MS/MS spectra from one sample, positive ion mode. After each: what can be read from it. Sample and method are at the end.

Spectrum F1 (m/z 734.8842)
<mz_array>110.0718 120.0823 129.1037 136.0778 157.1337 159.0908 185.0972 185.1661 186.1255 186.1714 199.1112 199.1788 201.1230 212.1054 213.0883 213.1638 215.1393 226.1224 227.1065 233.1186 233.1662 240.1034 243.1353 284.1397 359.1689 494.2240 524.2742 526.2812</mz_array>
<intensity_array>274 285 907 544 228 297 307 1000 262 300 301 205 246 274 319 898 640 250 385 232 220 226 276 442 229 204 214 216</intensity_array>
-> Small ions: 157.1337 C8H17N2O+. No formula scored well. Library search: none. Observed at 324 s.

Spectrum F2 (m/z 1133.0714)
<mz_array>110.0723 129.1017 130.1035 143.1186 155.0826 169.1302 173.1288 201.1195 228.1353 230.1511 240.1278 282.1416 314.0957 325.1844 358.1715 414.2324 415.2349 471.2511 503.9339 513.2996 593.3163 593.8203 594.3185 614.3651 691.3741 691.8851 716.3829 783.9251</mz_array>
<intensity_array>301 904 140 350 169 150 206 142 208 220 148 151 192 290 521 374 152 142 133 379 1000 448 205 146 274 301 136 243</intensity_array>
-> Small ions: 143.1186 C7H15N2O+. No formula scored well. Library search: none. Observed at 327 s.

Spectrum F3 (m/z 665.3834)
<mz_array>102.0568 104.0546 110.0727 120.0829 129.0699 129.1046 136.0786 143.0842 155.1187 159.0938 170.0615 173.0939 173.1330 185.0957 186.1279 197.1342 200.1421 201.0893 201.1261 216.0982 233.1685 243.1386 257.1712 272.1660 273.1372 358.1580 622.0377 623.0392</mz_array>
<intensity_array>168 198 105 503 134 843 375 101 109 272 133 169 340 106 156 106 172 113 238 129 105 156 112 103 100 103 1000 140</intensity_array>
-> Small ions: 173.1330 C13H17+, 155.1187 C8H15N2O+, 129.0699 C10H9+. No formula scored well. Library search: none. Observed at 323 s.

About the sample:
Organism: Homo sapiens
Acquired on: maXis
Preparation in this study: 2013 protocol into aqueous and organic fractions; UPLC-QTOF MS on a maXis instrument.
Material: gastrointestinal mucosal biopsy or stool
Method: aqueous extract, maXis
Study: Human dataset
